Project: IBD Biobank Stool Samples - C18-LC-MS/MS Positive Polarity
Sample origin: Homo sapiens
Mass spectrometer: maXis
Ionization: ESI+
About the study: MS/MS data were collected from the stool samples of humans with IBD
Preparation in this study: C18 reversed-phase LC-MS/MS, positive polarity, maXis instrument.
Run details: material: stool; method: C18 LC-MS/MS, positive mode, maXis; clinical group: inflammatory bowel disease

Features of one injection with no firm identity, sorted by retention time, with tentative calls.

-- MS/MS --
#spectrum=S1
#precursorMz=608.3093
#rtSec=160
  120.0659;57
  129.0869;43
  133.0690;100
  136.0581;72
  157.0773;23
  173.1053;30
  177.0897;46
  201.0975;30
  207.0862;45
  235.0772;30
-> Fragments with one fitting formula: 120.0659 C4H10NO3+.

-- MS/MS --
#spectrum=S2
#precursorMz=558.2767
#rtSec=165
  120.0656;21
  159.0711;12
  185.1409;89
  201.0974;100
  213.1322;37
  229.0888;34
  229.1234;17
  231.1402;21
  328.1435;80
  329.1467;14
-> Fragments with one fitting formula: 120.0656 C4H10NO3+.

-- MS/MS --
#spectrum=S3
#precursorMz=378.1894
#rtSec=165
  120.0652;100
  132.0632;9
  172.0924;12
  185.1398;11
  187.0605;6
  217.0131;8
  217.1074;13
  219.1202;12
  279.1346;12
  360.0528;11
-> Tentative composition C20H28NO6+. Estimated probability 0.80.
Structure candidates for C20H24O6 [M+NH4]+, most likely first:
  Sculponeatin A, C=C1C(=O)C23CC1CC(O)C2C12COC4OCC(C)(CCC1OC3=O)C42: 0.10
  not listed: 0.90
Peaks:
  217.1074: C10H17O5+
  187.0605: C8H11O5+
  120.0652: C4H10NO3+

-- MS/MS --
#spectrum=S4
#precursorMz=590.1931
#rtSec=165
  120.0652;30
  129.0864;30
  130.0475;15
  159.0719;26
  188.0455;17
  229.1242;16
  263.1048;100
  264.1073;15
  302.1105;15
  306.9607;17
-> Fragments with one fitting formula: 120.0652 C4H10NO3+.

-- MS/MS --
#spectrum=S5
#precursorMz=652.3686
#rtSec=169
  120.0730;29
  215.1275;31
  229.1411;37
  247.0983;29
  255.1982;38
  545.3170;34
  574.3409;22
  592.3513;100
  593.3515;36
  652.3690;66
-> Unassigned.

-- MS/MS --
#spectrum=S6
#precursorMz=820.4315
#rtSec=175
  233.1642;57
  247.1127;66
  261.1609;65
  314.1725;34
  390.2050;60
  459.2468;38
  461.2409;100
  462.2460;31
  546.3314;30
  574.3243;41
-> Unassigned.

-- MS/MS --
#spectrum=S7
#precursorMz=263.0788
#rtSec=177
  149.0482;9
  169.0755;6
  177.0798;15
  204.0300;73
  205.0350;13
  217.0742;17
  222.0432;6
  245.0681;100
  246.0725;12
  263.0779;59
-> Tentative formulas, best first: C9H16N2O5P+, score 0.47; C14H12N2NaO2+, score 0.13. Neutral losses: H2O to 245.0681, CH2O2 to 217.0742.

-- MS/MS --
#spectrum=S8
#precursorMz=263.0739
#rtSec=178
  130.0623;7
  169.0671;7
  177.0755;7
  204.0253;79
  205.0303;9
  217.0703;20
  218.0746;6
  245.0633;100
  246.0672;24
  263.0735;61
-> Tentative formulas, best first: C9H12N4NaO4+, score 0.12. Neutral losses: H2O to 245.0633.

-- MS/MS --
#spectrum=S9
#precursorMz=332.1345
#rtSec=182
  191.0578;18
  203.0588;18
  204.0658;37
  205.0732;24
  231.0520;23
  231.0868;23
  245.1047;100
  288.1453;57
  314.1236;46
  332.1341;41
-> Neutral losses: H2O to 314.1236, CO2 to 288.1453.

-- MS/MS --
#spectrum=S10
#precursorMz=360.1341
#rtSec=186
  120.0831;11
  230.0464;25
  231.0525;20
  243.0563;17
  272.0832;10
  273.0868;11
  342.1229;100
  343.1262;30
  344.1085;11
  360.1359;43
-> Tentatively O=CN1CCN(c2cc3c(cc2F)c(=O)c(C(=O)O)cn3C2CC2)CC1 (C18H18FN3O4, [M+H]+). Likely class: Quinolines and derivatives. Estimated probability 0.69.
Structure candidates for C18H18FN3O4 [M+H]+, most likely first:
  O=CN1CCN(c2cc3c(cc2F)c(=O)c(C(=O)O)cn3C2CC2)CC1: 0.69
  not listed: 0.31
Peaks:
  360.1359: C18H19FN3O4+ precursor
  342.1229: C18H17FN3O3+
  273.0868: C14H13N2O4+
  272.0832: C14H11FN3O2+
  243.0563: C13H8FN2O2+
  231.0525: C12H9NO4+•

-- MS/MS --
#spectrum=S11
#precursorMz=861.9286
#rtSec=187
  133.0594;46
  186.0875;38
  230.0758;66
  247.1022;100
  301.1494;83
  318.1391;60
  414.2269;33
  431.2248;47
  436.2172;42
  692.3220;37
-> Unassigned.

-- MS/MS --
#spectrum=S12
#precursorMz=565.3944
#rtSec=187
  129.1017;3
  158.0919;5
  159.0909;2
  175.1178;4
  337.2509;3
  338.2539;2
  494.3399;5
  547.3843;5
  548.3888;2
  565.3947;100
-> [M+H]+ of C30H52N4O6; probably Arg-CA, CC(CCC(=O)NC(CCCNC(=N)N)C(=O)O)C1CCC2C3C(O)CC4CC(O)CCC4(C)C3CC(O)C12C or a near isomer. Estimated probability 0.76.
Structure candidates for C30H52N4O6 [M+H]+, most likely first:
  Arg-CA, CC(CCC(=O)NC(CCCNC(=N)N)C(=O)O)C1CCC2C3C(O)CC4CC(O)CCC4(C)C3CC(O)C12C: 0.15
  not listed: 0.85
Peaks:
  565.3947: C30H53N4O6+ precursor
  547.3843: C30H51N4O5+
  338.2539: C16H36NO6+
  175.1178: C6H15N4O2+
  159.0909: C10H11N2+
  158.0919: C6H12N3O2+
  129.1017: C6H13N2O+

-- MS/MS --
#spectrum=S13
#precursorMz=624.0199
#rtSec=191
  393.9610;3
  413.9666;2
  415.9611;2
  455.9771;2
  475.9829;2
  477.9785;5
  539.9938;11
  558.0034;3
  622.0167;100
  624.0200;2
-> Likely inorganic or metal-containing ion. Estimated probability 0.80.

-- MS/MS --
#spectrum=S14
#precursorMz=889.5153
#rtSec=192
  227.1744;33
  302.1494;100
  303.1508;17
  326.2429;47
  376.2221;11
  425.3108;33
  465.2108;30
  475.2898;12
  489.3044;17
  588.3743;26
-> [M+H]+ of C47H68N8O9; a weak lead is CC(C)CC(N)C(=O)NC(CC(C)C)C(=O)NC(C(=O)NC(C(=O)NC(Cc1ccc(O)cc1)C(=O)N1CCCC1C(=O)NC(Cc1c[nH]c2ccccc12)C(=O)O)C(C)C)C(C)C or something close to it. Likely class: Polypeptides. Estimated probability 0.52.
Structure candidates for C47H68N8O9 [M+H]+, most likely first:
  CC(C)CC(N)C(=O)NC(CC(C)C)C(=O)NC(C(=O)NC(C(=O)NC(Cc1ccc(O)cc1)C(=O)N1CCCC1C(=O)NC(Cc1c[nH]c2ccccc12)C(=O)O)C(C)C)C(C)C: 0.39
  not listed: 0.61
Peaks:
  588.3743: C31H50N5O6+
  326.2429: C17H32N3O3+
  302.1494: C16H20N3O3+
  227.1744: C12H23N2O2+

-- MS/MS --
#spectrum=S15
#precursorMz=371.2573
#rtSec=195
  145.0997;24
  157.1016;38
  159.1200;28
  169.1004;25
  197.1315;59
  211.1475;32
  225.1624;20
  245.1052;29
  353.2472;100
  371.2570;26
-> The ion is C24H35O3+.

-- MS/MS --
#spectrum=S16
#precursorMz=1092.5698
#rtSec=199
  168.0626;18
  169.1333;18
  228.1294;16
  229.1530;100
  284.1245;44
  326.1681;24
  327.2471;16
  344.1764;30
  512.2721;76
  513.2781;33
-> Fragments with one fitting formula: 169.1333 C9H17N2O+.

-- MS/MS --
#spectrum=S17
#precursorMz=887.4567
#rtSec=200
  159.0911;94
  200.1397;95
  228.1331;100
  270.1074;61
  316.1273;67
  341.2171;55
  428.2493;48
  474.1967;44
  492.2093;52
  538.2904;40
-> Fragments with one fitting formula: 159.0911 C10H11N2+. Possible markers: 159.0911 (tryptophan immonium).

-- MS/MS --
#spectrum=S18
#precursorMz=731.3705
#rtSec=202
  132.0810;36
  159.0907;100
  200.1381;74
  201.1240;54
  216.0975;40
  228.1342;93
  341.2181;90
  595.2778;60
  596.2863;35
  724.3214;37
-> Fragments with one fitting formula: 159.0907 C10H11N2+, 132.0810 C9H10N+. Possible markers: 159.0907 (tryptophan immonium).

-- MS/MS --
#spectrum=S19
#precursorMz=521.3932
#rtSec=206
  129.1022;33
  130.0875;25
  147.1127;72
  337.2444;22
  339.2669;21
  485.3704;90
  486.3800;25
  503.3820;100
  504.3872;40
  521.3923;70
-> C30H53N2O5+; most likely C30H52N2O5 as [M+H]+. No structure assigned. Likely class: Steroids and steroid derivatives. Estimated probability 0.72.
Structure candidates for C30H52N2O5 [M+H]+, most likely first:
  Lys-CDCA, CC(CCC(=O)NC(CCCCN)C(=O)O)C1CCC2C3C(O)CC4CC(O)CCC4(C)C3CCC12C: 0.08
  CC(CCC(=O)NCCCCC(N)C(=O)O)C1CCC2C3C(O)CC4CC(O)CCC4(C)C3CCC12C (in silico): 0.06
  CC(CCC(=O)NCCCCC(N)C(=O)O)C1CCC2C3CCC4CC(O)CCC4(C)C3CC(O)C12C: 0.06
  CC(CCC(=O)NCCCCC(N)C(=O)O)C1CCC2C3CC(O)C4CC(O)CCC4(C)C3CCC12C (in silico): 0.04
  not listed: 0.76
Peaks:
  521.3923: C30H53N2O5+ precursor
  503.3820: C30H51N2O4+
  486.3800: C30H50N2O3+•
  485.3704: C30H49N2O3+
  147.1127: C6H15N2O2+
  129.1022: C6H13N2O+

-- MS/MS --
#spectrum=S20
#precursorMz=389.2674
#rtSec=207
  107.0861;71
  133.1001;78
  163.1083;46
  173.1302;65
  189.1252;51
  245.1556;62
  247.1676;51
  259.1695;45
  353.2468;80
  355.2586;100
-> The ion is C24H37O4+.

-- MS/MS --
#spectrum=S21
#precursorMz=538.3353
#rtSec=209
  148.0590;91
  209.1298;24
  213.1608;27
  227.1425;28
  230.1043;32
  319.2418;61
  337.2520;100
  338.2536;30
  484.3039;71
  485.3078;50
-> Tentative composition C29H48NO8+. This spectrum alone may not be enough to confirm it.

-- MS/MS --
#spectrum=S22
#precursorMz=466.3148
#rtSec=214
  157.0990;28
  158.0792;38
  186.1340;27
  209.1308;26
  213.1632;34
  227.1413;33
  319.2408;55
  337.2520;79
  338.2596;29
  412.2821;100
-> The ion is C26H44NO6+.

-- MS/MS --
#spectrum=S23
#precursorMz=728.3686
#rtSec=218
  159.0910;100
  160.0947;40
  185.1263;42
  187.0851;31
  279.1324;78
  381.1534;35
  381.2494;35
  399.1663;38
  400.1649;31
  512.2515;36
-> Fragments with one fitting formula: 159.0910 C10H11N2+. Possible markers: 159.0910 (tryptophan immonium).

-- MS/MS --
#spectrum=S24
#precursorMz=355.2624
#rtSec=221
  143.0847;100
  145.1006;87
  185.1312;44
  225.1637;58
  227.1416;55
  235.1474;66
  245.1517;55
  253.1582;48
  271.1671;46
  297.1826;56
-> The ion is C24H35O2+. Possibly formed in the source.

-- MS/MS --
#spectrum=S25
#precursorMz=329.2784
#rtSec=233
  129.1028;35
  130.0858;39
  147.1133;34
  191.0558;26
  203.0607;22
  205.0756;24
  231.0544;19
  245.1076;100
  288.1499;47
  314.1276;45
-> No annotation.

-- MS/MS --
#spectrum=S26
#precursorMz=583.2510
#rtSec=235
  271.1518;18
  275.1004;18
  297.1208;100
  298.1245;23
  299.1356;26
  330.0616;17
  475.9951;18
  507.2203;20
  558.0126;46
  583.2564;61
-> C33H35N4O6+; most likely C33H34N4O6 as [M+H]+. No structure assigned. This scan alone may not settle the call. Estimated probability 0.77.
Peaks:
  583.2564: C33H35N4O6+ precursor
  507.2203: C27H31N4O6+
  330.0616: C19H10N2O4+•
  297.1208: C14H19NO6+•
  271.1518: C12H21N3O4+•

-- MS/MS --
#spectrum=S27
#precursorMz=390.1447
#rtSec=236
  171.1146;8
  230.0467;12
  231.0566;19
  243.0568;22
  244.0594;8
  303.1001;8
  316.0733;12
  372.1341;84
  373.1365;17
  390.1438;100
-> Tentative composition C19H21FN3O5+. Estimated probability 0.52.
Structure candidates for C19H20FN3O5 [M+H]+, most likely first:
  COc1c(N2CCC(=NO)CC2)c(F)cc2c(=O)c(C(=O)O)cn(C3CC3)c12: 0.15
  not listed: 0.85
Peaks:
  390.1438: C19H21FN3O5+ precursor
  372.1341: C19H19FN3O4+
  243.0568: C13H8FN2O2+
  231.0566: C12H8FN2O2+

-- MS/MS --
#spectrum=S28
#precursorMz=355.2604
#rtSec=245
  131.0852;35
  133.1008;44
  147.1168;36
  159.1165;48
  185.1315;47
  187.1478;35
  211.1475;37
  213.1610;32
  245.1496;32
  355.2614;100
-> Tentative composition C22H36NaO2+.

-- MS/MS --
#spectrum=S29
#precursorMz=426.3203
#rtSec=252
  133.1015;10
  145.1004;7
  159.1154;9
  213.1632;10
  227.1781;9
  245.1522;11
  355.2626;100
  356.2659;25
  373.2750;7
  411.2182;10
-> [M+NH4]+ of C24H40O5; probably cholic acid, CC(CCC(=O)O)C1CCC2C3C(O)CC4CC(O)CCC4(C)C3CC(O)C12C or a near isomer. This scan alone may not settle the call. Estimated probability 0.82.
Structure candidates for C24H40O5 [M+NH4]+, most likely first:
  Muricholic acid, CC(CCC(=O)O)C1CCC2C3C(O)C(O)C4CC(O)CCC4(C)C3CCC12C: 0.21
  cholic acid, CC(CCC(=O)O)C1CCC2C3C(O)CC4CC(O)CCC4(C)C3CC(O)C12C: 0.04
  CC(CCC(=O)O)C1CCC2C3C(O)CC4CCC(O)CC4(C)C3CC(O)C12C: 0.03
  not listed: 0.72
Peaks:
  355.2626: C24H35O2+
  227.1781: C17H23+
  213.1632: C16H21+
  145.1004: C11H13+
  133.1015: C10H13+

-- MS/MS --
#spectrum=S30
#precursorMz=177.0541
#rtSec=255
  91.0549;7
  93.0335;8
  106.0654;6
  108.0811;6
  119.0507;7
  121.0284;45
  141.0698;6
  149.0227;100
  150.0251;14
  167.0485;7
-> Tentatively Monoethyl phthalate, CCOC(=O)c1ccccc1C(=O)O (C10H10O4, [M+H-H2O]+). Likely class: Benzene and substituted derivatives. This scan alone may not settle the call. Estimated probability 0.56.
Structure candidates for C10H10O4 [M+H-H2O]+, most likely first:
  Monoethyl phthalate, CCOC(=O)c1ccccc1C(=O)O: 0.56
  not listed: 0.44
Peaks:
  149.0227: C8H5O3+
  121.0284: C7H5O2+
  93.0335: C6H5O+
  91.0549: C7H7+

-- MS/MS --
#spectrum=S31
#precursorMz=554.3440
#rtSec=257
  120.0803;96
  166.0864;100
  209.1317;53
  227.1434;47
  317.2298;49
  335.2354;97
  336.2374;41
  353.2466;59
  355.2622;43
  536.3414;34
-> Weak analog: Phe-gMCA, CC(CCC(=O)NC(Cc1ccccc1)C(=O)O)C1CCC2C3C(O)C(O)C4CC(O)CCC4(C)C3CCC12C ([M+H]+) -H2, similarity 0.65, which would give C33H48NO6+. Fragments with one fitting formula: 166.0864 C9H12NO2+, 120.0803 C8H10N+. Possible markers: 120.0803 (phenylalanine immonium).

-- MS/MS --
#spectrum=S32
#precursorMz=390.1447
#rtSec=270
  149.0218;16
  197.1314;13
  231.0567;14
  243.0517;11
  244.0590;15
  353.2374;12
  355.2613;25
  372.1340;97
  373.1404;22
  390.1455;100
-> [M+H]+ of C19H20FN3O5; a weak lead is COc1c(N2CCC(=NO)CC2)c(F)cc2c(=O)c(C(=O)O)cn(C3CC3)c12 or something close to it. Estimated probability 0.56.
Structure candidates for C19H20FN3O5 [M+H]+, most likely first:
  COc1c(N2CCC(=NO)CC2)c(F)cc2c(=O)c(C(=O)O)cn(C3CC3)c12: 0.45
  not listed: 0.55
Peaks:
  390.1455: C19H21FN3O5+ precursor
  372.1340: C19H19FN3O4+
  244.0590: C13H10NO4+
  243.0517: C13H9NO4+•
  231.0567: C12H8FN2O2+
  197.1314: C15H17+

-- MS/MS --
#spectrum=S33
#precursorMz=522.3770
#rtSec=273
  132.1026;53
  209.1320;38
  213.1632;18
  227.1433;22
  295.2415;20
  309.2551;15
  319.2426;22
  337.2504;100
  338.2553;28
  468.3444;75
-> The ion is C30H52NO6+.

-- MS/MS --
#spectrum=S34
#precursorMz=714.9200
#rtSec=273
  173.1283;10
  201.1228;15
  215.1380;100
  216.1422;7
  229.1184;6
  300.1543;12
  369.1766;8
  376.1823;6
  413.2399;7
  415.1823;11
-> Fragments with one fitting formula: 173.1283 C8H17N2O2+.
